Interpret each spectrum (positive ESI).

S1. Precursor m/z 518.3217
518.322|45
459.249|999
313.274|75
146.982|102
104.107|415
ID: Losses from the precursor: C3H9N to 459.249. Main product ions: 459.249 C21H41NaO7P+, 313.274 C19H37O3+, 146.982 C2H5NaO4P+, 104.107 C5H14NO+. Likely the lipid LPC 16:0 (C24H50NO7P, [M+Na]+). Eluted at 453 s.

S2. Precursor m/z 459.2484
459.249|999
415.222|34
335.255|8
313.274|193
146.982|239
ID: Main product ions: 415.222 C19H37NaO6P+, 313.274 C19H37O3+, 146.982 C2H5NaO4P+. Tentatively C=COP(=O)(O)OCC(O)COC(=O)CCCCCCCCCCCCCCC or a related isomer (C21H41O7P, [M+Na]+). Likely class: Glycerophospholipids. Eluted at 455 s.
Chance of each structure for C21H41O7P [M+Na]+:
- C=COP(=O)(O)OCC(O)COC(=O)CCCCCCCCCCCCCCC 25%
- CCCCCCCCCCCCCCCC(=O)OCC(O)COP1(=O)OCCO1 (in silico) 10%
- not listed 65%

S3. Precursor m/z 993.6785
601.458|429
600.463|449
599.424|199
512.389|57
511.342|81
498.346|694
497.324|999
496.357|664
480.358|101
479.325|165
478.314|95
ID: Best ion formula, uncertain: C48H101N2O14P2+. The selected precursor is its M+2 isotope peak. Eluted at 462 s.

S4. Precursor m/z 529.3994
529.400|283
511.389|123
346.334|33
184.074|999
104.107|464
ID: Losses from the precursor: H2O to 511.389. Candidate ion formulas, none certain: C32H53N2O4+ (score 0.76, explains 89%); C25H58N2O7P+ (score 0.22, explains 96%). Top candidate: [M+H]+ of C32H52N2O4. Assuming C32H53N2O4+: main product ions: 511.389 C32H51N2O3+, 104.107 C5H14NO+. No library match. Eluted at 463 s.

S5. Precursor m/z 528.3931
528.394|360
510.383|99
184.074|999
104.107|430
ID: Low-mass fragments fit 104.107 C5H14NO+. Often a marker: 104.107 (choline); isomers are possible. Candidate ion formulas, none certain: C28H55N3O4P+ (score 0.10, explains 93%). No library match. Eluted at 467 s.

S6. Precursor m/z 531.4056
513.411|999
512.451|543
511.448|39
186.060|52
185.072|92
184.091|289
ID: Best ion formula, uncertain: C33H55O5+. This scan alone may not settle the call. Some main peaks are unassigned, so the spectrum may be mixed. Eluted at 467 s.

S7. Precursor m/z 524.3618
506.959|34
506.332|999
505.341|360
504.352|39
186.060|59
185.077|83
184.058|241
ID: Composition C26H53NO7P+; not identified further. The selected precursor is its M+2 isotope peak. Eluted at 468 s.

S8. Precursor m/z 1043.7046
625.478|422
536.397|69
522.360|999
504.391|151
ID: Composition C52H105N2O14P2+; not identified further. This scan alone may not settle the call. Some main peaks are unassigned, so the spectrum may be mixed. Eluted at 469 s.

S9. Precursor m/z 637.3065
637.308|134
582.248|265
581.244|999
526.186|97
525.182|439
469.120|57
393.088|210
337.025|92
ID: Losses from the precursor: C4H8 to 581.244. Main product ions: 581.244 C29H43O8P2+, 525.182 C25H35O8P2+. Best ion formula, uncertain: C33H51O8P2+. Eluted at 474 s.
Chance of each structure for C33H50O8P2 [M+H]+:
- CC(C)(C)c1ccc(OP2(=O)OCC3(CO2)COP(=O)(Oc2ccc(C(C)(C)C)cc2C(C)(C)C)OC3)c(C(C)(C)C)c1 47%
- not listed 53%

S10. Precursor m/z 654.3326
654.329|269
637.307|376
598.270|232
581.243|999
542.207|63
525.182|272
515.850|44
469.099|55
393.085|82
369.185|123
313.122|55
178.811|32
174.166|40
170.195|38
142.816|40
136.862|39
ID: Losses from the precursor: NH3 to 637.307, C4H8 to 598.270. Fragments: 637.307 C33H51O8P2+, 581.243 C29H43O8P2+, 525.182 C25H35O8P2+. Best ion formula, uncertain: C33H54NO8P2+. Eluted at 476 s.

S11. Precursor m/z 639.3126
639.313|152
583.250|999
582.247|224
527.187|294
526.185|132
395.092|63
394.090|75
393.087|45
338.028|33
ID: Losses from the precursor: C4H8 to 583.250. Candidate ion formulas, none certain: C31H47N2O12+ (score 0.14, explains 67%). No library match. Eluted at 477 s.

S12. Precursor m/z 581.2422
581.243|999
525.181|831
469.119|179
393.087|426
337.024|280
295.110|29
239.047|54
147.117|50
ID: Losses from the precursor: C4H8 to 525.181. Low-mass fragments fit 147.117 C11H15+. Candidate ion formulas, none certain: C23H42NaO15+ (score 0.34, explains 100%); C29H43O8P2+ (score 0.15, explains 100%). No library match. Eluted at 479 s.

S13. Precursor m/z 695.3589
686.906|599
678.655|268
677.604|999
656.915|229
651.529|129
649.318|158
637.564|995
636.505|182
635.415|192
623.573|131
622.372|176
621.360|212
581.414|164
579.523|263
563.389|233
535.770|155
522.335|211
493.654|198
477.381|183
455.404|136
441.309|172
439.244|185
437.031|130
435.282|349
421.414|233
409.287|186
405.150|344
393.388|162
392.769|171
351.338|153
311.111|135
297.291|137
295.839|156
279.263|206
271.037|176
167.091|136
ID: Losses from the precursor: C2H6O to 649.318, C2H2O3 to 621.360. Best ion formula, uncertain: C35H57N2O8P2+. This ion alone may not settle the call. Eluted at 485 s.

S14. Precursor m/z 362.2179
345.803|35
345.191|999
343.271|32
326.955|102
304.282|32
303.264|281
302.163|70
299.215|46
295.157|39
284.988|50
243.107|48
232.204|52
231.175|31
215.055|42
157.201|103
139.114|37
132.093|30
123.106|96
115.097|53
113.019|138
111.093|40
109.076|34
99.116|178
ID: Losses from the precursor: NH3 to 345.191. Ion C17H32NO7+, likely [M+NH4]+ of C17H28O7; structure open. This scan alone may not settle the call. Eluted at 498 s.

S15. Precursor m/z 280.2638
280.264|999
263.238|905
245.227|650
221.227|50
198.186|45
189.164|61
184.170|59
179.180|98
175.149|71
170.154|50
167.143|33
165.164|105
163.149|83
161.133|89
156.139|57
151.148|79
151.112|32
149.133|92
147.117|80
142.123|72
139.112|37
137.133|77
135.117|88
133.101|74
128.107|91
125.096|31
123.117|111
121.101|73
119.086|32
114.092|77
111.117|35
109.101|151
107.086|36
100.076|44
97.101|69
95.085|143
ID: Losses from the precursor: NH3 to 263.238, H2O + NH3 to 245.227. Assigned ions: 263.238 C18H31O+, 245.227 C18H29+, 165.164 C12H21+, 123.117 C9H15+, 109.101 C8H13+, 95.085 C7H11+. Tentatively the lipid FA 18:2 amide (C18H33NO, [M+H]+). Eluted at 502 s.

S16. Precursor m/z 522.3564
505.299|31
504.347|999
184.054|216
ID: Losses from the precursor: H2O to 504.347. Composition C26H53NO7P+; not identified further. Likely class: Glycerophospholipids. This scan alone may not settle the call. Eluted at 503 s.

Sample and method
Mass spectrometer: LTQ Velos ETD
Study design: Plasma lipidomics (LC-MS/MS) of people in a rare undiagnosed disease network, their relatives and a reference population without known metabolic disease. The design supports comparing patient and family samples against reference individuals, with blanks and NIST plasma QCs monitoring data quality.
Method: LC-MS/MS lipidomics positive mode
Run type: pooled QC
Study: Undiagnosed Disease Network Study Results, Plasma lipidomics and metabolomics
